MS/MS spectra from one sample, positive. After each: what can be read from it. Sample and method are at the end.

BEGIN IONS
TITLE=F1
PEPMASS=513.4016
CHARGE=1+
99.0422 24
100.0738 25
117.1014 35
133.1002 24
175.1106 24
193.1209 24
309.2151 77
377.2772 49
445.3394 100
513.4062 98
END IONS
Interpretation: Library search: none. Ranked ion formulas (unconfirmed): C32H53N2O3+ (82% of fragment height). If right, neutral C32H52N2O3, [M+H]+. Assuming C32H53N2O3+: fragments: 445.3394 C27H45N2O3+, 377.2772 C22H37N2O3+, 309.2151 C17H29N2O3+, 193.1209 C12H17O2+, 175.1106 C12H15O+, 133.1002 C10H13+, 117.1014 C5H13N2O+. Mass differences fit C5H8 to 445.3394. It comes off at 7.7 min.

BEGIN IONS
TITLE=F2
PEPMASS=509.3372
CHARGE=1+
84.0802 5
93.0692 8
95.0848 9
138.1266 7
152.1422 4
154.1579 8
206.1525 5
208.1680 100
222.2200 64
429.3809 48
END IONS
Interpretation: Tentative composition C28H49N2O4S+. Estimated probability 0.51. It comes off at 7.7 min.
Peak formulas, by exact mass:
  m/z 84.0802 C5H10N+
  m/z 93.0692 C7H9+
  m/z 95.0848 C7H11+
  m/z 138.1266 C9H16N+
  m/z 154.1579 C10H20N+
  m/z 206.1525 C13H20NO+
  m/z 208.1680 C13H22NO+
  m/z 222.2200 C15H28N+
  m/z 429.3809 C28H49N2O+

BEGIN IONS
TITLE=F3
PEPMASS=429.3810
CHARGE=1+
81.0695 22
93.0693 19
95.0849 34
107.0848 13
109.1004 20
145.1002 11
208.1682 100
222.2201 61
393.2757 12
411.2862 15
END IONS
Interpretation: C28H49N2O+; most likely C28H48N2O as [M+H]+. No structure assigned. Estimated probability 0.79. It comes off at 7.8 min.
Peak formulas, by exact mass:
  m/z 81.0695 C6H9+
  m/z 93.0693 C7H9+
  m/z 95.0849 C7H11+
  m/z 107.0848 C8H11+
  m/z 109.1004 C8H13+
  m/z 145.1002 C11H13+
  m/z 208.1682 C13H22NO+
  m/z 222.2201 C15H28N+

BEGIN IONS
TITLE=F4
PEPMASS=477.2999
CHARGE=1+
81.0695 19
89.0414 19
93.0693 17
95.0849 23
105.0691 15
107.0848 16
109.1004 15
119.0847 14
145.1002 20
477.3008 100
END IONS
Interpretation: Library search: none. Ranked ion formulas (unconfirmed): C28H45O4S+ (100% of fragment height). Assuming C28H45O4S+: fragments: 145.1002 C11H13+, 119.0847 C9H11+, 109.1004 C8H13+, 107.0848 C8H11+, 105.0691 C8H9+, 95.0849 C7H11+, 93.0693 C7H9+, 89.0414 C4H9S+, 81.0695 C6H9+. It comes off at 7.8 min.

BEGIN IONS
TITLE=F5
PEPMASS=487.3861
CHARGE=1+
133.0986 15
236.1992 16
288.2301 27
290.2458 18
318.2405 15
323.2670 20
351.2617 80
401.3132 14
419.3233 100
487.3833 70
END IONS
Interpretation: Tentative composition C30H51N2O3+. Estimated probability 0.79. It comes off at 7.8 min.
Peak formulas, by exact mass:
  m/z 236.1992 C15H26NO+
  m/z 288.2301 C19H30NO+
  m/z 290.2458 C19H32NO+
  m/z 318.2405 C20H32NO2+
  m/z 323.2670 C19H35N2O2+
  m/z 351.2617 C20H35N2O3+
  m/z 401.3132 C25H41N2O2+
  m/z 419.3233 C25H43N2O3+
  m/z 487.3833 precursor

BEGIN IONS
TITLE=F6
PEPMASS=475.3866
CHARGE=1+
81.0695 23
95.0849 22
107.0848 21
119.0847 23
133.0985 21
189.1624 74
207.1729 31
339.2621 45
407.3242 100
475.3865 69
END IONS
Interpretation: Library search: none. Ranked ion formulas (unconfirmed): C29H51N2O3+ (95% of fragment height). If right, neutral C29H50N2O3, [M+H]+. Assuming C29H51N2O3+: fragment formulas: 407.3242 C24H43N2O3+, 339.2621 C19H35N2O3+, 207.1729 C14H23O+, 189.1624 C14H21+, 119.0847 C9H11+, 107.0848 C8H11+, 95.0849 C7H11+, 81.0695 C6H9+. Mass differences fit C5H8 to 407.3242. It comes off at 7.8 min.

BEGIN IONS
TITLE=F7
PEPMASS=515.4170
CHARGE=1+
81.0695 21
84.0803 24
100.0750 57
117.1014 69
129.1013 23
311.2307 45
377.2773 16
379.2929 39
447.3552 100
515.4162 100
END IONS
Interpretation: Tentative composition C32H55N2O3+. Estimated probability 0.65. It comes off at 7.9 min.
Peak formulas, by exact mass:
  m/z 81.0695 C6H9+
  m/z 84.0803 C5H10N+
  m/z 100.0750 C5H10NO+
  m/z 117.1014 C5H13N2O+
  m/z 129.1013 C6H13N2O+
  m/z 311.2307 C17H31N2O3+
  m/z 377.2773 C22H37N2O3+
  m/z 379.2929 C22H39N2O3+
  m/z 447.3552 C27H47N2O3+
  m/z 515.4162 precursor

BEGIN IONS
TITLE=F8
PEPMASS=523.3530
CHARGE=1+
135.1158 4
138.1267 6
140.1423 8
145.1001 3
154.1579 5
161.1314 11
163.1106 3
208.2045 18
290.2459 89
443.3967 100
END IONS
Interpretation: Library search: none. Ranked ion formulas (unconfirmed): C29H51N2O4S+ (100% of fragment height). Assuming C29H51N2O4S+: fragments: 443.3967 C29H51N2O+, 290.2459 C19H32NO+, 208.2045 C14H26N+, 161.1314 C12H17+, 154.1579 C10H20N+, 140.1423 C9H18N+, 138.1267 C9H16N+, 135.1158 C10H15+. Mass differences fit SO3 to 443.3967. It comes off at 8.0 min.

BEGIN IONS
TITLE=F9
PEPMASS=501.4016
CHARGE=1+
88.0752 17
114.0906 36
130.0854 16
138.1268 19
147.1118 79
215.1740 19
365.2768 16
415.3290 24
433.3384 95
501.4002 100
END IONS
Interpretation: Tentative composition C31H53N2O3+. Estimated probability 0.78. It comes off at 8.0 min.
Peak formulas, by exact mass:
  m/z 88.0752 C4H10NO+
  m/z 114.0906 C6H12NO+
  m/z 130.0854 C6H12NO2+
  m/z 138.1268 C9H16N+
  m/z 147.1118 C6H15N2O2+
  m/z 215.1740 C11H23N2O2+
  m/z 365.2768 C21H37N2O3+
  m/z 415.3290 C26H43N2O2+
  m/z 433.3384 C26H45N2O3+
  m/z 501.4002 precursor

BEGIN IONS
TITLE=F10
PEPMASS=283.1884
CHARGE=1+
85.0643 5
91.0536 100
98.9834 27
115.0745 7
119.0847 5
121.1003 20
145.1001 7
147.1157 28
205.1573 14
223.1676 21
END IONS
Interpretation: C16H27O4+; most likely C16H26O4 as [M+H]+. No structure assigned. Estimated probability 0.85. It comes off at 8.0 min.
Peak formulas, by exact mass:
  m/z 85.0643 C5H9O+
  m/z 91.0536 C7H7+
  m/z 115.0745 C6H11O2+
  m/z 119.0847 C9H11+
  m/z 121.1003 C9H13+
  m/z 145.1001 C11H13+
  m/z 147.1157 C11H15+
  m/z 205.1573 C14H21O+
  m/z 223.1676 C14H23O2+

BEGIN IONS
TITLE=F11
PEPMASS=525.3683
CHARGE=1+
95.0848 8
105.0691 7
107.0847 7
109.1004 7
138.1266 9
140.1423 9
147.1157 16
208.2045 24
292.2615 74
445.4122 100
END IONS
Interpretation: Tentative composition C29H53N2O4S+. Estimated probability 0.59. It comes off at 8.1 min.
Peak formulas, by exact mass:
  m/z 95.0848 C7H11+
  m/z 105.0691 C8H9+
  m/z 107.0847 C8H11+
  m/z 109.1004 C8H13+
  m/z 138.1266 C9H16N+
  m/z 140.1423 C9H18N+
  m/z 147.1157 C11H15+
  m/z 208.2045 C14H26N+
  m/z 292.2615 C19H34NO+
  m/z 445.4122 C29H53N2O+

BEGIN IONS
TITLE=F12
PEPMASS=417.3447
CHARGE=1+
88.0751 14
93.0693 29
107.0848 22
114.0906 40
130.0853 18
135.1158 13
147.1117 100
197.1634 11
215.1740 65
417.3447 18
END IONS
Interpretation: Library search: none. Ranked ion formulas (unconfirmed): C26H45N2O2+ (100% of fragment height). If right, neutral C26H44N2O2, [M+H]+. Assuming C26H45N2O2+: assigned ions: 215.1740 C11H23N2O2+, 197.1634 C11H21N2O+, 147.1117 C6H15N2O2+, 135.1158 C10H15+, 130.0853 C6H12NO2+, 114.0906 C6H12NO+, 107.0848 C8H11+, 93.0693 C7H9+, 88.0751 C4H10NO+. It comes off at 8.2 min.

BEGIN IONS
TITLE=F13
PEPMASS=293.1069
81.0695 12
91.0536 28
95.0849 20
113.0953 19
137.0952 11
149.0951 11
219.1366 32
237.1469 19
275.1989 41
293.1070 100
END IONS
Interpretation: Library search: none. No confident formula. Fragments with one fitting formula: 91.0536 C7H7+, 81.0695 C6H9+. It comes off at 8.2 min.

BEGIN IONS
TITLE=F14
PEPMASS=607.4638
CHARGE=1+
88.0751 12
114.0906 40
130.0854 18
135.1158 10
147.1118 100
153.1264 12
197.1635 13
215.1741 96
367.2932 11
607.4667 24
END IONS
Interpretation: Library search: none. Ranked ion formulas (unconfirmed): C35H63N2O6+ (100% of fragment height). Assuming C35H63N2O6+: fragment formulas: 367.2932 C21H39N2O3+, 215.1741 C11H23N2O2+, 197.1635 C11H21N2O+, 153.1264 C10H17O+, 147.1118 C6H15N2O2+, 135.1158 C10H15+, 130.0854 C6H12NO2+, 114.0906 C6H12NO+, 88.0751 C4H10NO+. It comes off at 8.3 min.

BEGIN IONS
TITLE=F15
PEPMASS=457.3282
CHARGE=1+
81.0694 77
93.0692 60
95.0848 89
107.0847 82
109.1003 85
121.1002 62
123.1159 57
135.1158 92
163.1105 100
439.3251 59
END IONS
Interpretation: C29H45O4+; most likely C29H44O4 as [M+H]+. No structure assigned. Estimated probability 0.78. It comes off at 8.3 min.
Peak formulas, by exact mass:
  m/z 81.0694 C6H9+
  m/z 93.0692 C7H9+
  m/z 95.0848 C7H11+
  m/z 107.0847 C8H11+
  m/z 109.1003 C8H13+
  m/z 121.1002 C9H13+
  m/z 123.1159 C9H15+
  m/z 135.1158 C10H15+
  m/z 163.1105 C11H15O+

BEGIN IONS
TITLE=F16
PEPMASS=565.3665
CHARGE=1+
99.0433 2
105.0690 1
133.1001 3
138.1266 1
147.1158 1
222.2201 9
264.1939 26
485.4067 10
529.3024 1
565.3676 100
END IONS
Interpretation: Composition C30H54NaO8+; not identified further. Another ion of the same compound would help confirm this. It comes off at 8.4 min.

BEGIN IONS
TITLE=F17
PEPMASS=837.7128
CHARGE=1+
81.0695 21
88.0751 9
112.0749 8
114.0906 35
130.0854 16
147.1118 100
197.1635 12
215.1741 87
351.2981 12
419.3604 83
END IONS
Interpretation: The ion at 419.3604 would be the monomer if this is a proton-bound dimer. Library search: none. No confident formula. Fragments with one fitting formula: 147.1118 C6H15N2O2+, 130.0854 C6H12NO2+, 114.0906 C6H12NO+, 112.0749 C6H10NO+, 88.0751 C4H10NO+, 81.0695 C6H9+. It comes off at 8.4 min.

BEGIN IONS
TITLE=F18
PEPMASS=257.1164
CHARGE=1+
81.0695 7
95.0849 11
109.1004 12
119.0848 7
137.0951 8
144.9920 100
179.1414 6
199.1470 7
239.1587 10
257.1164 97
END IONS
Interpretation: Tentative composition C11H22NaO3S+. Estimated probability 0.59. It comes off at 8.5 min.
Peak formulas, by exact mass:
  m/z 81.0695 C6H9+
  m/z 95.0849 C7H11+
  m/z 109.1004 C8H13+
  m/z 119.0848 C9H11+
  m/z 137.0951 C9H13O+
  m/z 144.9920 C3H6NaO3S+
  m/z 257.1164 precursor

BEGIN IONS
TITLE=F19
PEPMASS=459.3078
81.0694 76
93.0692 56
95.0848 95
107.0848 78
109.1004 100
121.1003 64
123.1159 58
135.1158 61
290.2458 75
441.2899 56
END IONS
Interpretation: Tentative composition C28H43O5+. Estimated probability 0.71. It comes off at 8.6 min.
Peak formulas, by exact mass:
  m/z 81.0694 C6H9+
  m/z 93.0692 C7H9+
  m/z 95.0848 C7H11+
  m/z 107.0848 C8H11+
  m/z 109.1004 C8H13+
  m/z 121.1003 C9H13+
  m/z 123.1159 C9H15+
  m/z 135.1158 C10H15+

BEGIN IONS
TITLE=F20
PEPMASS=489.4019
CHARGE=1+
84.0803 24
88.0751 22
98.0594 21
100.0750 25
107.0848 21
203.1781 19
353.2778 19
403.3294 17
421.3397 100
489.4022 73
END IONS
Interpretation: Tentative composition C30H53N2O3+. Estimated probability 0.64. It comes off at 8.7 min.
Peak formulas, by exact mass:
  m/z 84.0803 C5H10N+
  m/z 88.0751 C4H10NO+
  m/z 98.0594 C5H8NO+
  m/z 100.0750 C5H10NO+
  m/z 107.0848 C8H11+
  m/z 203.1781 C15H23+
  m/z 353.2778 C20H37N2O3+
  m/z 403.3294 C25H43N2O2+
  m/z 421.3397 C25H45N2O3+
  m/z 489.4022 precursor

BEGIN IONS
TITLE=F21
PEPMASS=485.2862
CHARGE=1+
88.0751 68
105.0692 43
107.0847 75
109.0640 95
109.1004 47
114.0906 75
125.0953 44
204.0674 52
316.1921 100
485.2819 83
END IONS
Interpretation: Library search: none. No confident formula. Fragments with one fitting formula: 125.0953 C8H13O+, 114.0906 C6H12NO+, 109.1004 C8H13+, 109.0640 C7H9O+, 107.0847 C8H11+, 105.0692 C8H9+, 88.0751 C4H10NO+. It comes off at 8.8 min.

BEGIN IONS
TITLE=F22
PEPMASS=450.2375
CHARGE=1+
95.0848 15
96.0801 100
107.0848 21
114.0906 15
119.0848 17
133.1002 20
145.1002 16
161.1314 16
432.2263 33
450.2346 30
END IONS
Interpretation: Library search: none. Ranked ion formulas (unconfirmed): C24H37NO5P+ (100% of fragment height). If right, neutral C24H36NO5P, [M+H]+. Assuming C24H37NO5P+: main product ions: 432.2263 C24H35NO4P+, 161.1314 C12H17+, 145.1002 C11H13+, 133.1002 C10H13+, 119.0848 C9H11+, 114.0906 C6H12NO+, 107.0848 C8H11+, 96.0801 C6H10N+, 95.0848 C7H11+. Mass differences fit H2O to 432.2263. It comes off at 8.8 min.

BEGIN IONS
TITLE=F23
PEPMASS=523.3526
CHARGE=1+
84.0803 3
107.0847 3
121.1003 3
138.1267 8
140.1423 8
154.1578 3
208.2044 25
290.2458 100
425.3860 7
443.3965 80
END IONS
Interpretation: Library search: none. Ranked ion formulas (unconfirmed): C29H51N2O4S+ (100% of fragment height). Assuming C29H51N2O4S+: fragment formulas: 443.3965 C29H51N2O+, 425.3860 C29H49N2+, 290.2458 C19H32NO+, 208.2044 C14H26N+, 140.1423 C9H18N+, 138.1267 C9H16N+. Mass differences fit SO3 to 443.3965. It comes off at 8.8 min.

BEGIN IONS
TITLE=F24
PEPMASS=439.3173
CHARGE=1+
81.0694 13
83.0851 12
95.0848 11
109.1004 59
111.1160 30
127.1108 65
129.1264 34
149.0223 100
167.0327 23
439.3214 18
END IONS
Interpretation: Tentative composition C29H43O3+. Estimated probability 0.82. It comes off at 8.9 min.
Peak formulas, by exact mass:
  m/z 81.0694 C6H9+
  m/z 83.0851 C6H11+
  m/z 95.0848 C7H11+
  m/z 109.1004 C8H13+
  m/z 111.1160 C8H15+
  m/z 127.1108 C8H15O+
  m/z 129.1264 C8H17O+
  m/z 149.0223 C8H5O3+
  m/z 439.3214 precursor

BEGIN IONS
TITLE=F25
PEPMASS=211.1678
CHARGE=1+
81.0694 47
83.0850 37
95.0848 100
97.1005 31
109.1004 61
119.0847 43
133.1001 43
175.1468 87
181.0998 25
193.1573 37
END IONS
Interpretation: Likely the lipid FA 13:1;O (C13H24O3, [M+H-H2O]+). Estimated probability 0.71. It comes off at 9.0 min.
Peak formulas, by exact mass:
  m/z 81.0694 C6H9+
  m/z 83.0850 C6H11+
  m/z 95.0848 C7H11+
  m/z 97.1005 C7H13+
  m/z 109.1004 C8H13+
  m/z 133.1001 C10H13+
  m/z 175.1468 C13H19+
  m/z 193.1573 C13H21O+

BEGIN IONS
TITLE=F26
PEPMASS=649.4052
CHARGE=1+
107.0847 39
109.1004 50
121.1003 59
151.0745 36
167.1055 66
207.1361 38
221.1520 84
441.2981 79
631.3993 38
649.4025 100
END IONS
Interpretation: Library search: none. Ranked ion formulas (unconfirmed): C40H57O7+ (95% of fragment height). If right, neutral C40H56O7, [M+H]+. Assuming C40H57O7+: fragments: 441.2981 C28H41O4+, 221.1520 C14H21O2+, 207.1361 C13H19O2+, 167.1055 C10H15O2+, 151.0745 C9H11O2+, 121.1003 C9H13+, 109.1004 C8H13+, 107.0847 C8H11+. It comes off at 9.3 min.

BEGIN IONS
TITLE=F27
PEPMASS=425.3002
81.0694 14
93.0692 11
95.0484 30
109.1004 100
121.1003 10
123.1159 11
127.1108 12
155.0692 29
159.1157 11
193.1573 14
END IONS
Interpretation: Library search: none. Ranked ion formulas (unconfirmed): C21H46O6P+ (97% of fragment height); C26H42NaO3+ (97% of fragment height). If right, neutral C21H45O6P, [M+H]+. Assuming C21H46O6P+: fragments: 193.1573 C13H21O+, 159.1157 C12H15+, 155.0692 C8H11O3+, 127.1108 C8H15O+, 123.1159 C9H15+, 121.1003 C9H13+, 109.1004 C8H13+, 95.0484 C6H7O+, 93.0692 C7H9+, 81.0694 C6H9+. It comes off at 9.4 min.

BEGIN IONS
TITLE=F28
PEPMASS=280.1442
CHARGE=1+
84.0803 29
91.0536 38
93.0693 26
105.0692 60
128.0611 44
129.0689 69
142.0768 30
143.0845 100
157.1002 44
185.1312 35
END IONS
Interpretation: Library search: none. Ranked ion formulas (unconfirmed): C16H23ClNO+ (93% of fragment height). Fragments with one fitting formula: 157.1002 C12H13+, 143.0845 C11H11+, 129.0689 C10H9+, 105.0692 C8H9+, 93.0693 C7H9+, 91.0536 C7H7+, 84.0803 C5H10N+. It comes off at 9.4 min.

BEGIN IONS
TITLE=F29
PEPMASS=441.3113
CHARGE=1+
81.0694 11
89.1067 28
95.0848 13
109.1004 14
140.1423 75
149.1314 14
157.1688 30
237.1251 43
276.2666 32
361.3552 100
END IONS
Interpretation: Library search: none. Ranked ion formulas (unconfirmed): C24H45N2O3S+ (97% of fragment height). If right, neutral C24H44N2O3S, [M+H]+. Assuming C24H45N2O3S+: main product ions: 361.3552 C24H45N2+, 276.2666 C19H34N+, 157.1688 C9H21N2+, 149.1314 C11H17+, 140.1423 C9H18N+, 109.1004 C8H13+, 95.0848 C7H11+, 89.1067 C4H13N2+, 81.0694 C6H9+. Mass differences fit SO3 to 361.3552. It comes off at 9.4 min.

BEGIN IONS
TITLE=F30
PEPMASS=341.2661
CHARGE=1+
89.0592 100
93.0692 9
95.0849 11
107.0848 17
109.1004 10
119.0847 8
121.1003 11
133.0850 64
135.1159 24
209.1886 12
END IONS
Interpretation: [M+H]+ of C20H36O4; a weak lead is 3-[(Z)-tetradec-9-enoyl]oxyhexanoic acid, CCCCC=CCCCCCCCC(=O)OC(CCC)CC(=O)O or something close to it. Estimated probability 0.54. It comes off at 9.5 min.
Peak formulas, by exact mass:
  m/z 93.0692 C7H9+
  m/z 95.0849 C7H11+
  m/z 107.0848 C8H11+
  m/z 109.1004 C8H13+
  m/z 119.0847 C9H11+
  m/z 121.1003 C9H13+
  m/z 135.1159 C10H15+
  m/z 209.1886 C14H25O+
Structure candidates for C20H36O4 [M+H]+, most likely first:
  0.20 3-[(Z)-tetradec-9-enoyl]oxyhexanoic acid, CCCCC=CCCCCCCCC(=O)OC(CCC)CC(=O)O
  0.80 none of these

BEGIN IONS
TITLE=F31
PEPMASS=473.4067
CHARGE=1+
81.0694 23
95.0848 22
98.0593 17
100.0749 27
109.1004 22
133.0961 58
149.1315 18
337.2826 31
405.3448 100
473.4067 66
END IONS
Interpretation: C30H53N2O2+; most likely C30H52N2O2 as [M+H]+. No structure assigned. Estimated probability 0.71. It comes off at 9.5 min.
Peak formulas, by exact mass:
  m/z 81.0694 C6H9+
  m/z 95.0848 C7H11+
  m/z 98.0593 C5H8NO+
  m/z 100.0749 C5H10NO+
  m/z 109.1004 C8H13+
  m/z 133.0961 C5H13N2O2+
  m/z 149.1315 C11H17+
  m/z 337.2826 C20H37N2O2+
  m/z 405.3448 C25H45N2O2+
  m/z 473.4067 precursor

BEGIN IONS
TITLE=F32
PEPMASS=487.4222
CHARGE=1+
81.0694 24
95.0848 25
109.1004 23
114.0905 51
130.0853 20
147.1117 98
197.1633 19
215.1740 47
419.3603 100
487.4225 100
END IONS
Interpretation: Tentative composition C31H55N2O2+. Estimated probability 0.89. It comes off at 9.5 min.
Peak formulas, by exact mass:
  m/z 81.0694 C6H9+
  m/z 95.0848 C7H11+
  m/z 109.1004 C8H13+
  m/z 114.0905 C6H12NO+
  m/z 130.0853 C6H12NO2+
  m/z 147.1117 C6H15N2O2+
  m/z 197.1633 C11H21N2O+
  m/z 215.1740 C11H23N2O2+
  m/z 419.3603 C26H47N2O2+
  m/z 487.4225 precursor

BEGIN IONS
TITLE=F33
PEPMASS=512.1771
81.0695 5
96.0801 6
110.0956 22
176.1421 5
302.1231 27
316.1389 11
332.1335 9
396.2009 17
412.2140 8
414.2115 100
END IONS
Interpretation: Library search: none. No confident formula. Fragments with one fitting formula: 110.0956 C7H12N+, 96.0801 C6H10N+, 81.0695 C6H9+. It comes off at 9.5 min.

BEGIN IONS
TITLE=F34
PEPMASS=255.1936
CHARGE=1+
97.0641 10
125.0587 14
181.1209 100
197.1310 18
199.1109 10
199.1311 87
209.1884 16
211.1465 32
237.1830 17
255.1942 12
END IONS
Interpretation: C15H27O3+; most likely C15H26O3 as [M+H]+. No structure assigned. Estimated probability 0.85. It comes off at 9.5 min.
Peak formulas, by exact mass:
  m/z 97.0641 C6H9O+
  m/z 125.0587 C7H9O2+
  m/z 181.1209 C11H17O2+
  m/z 199.1311 C11H19O3+
  m/z 209.1884 C14H25O+
  m/z 237.1830 C15H25O2+
  m/z 255.1942 precursor

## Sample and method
Source given for the study: environmental samples
Acquired on: Q Exactive
Setting: BEAST 2018 mesocosm experiment
Bloom: 1
Material: sea spray aerosol
Dataset: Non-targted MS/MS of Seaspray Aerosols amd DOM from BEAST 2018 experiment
Keywords: DOM, Seaspray, Aerosol
MassIVE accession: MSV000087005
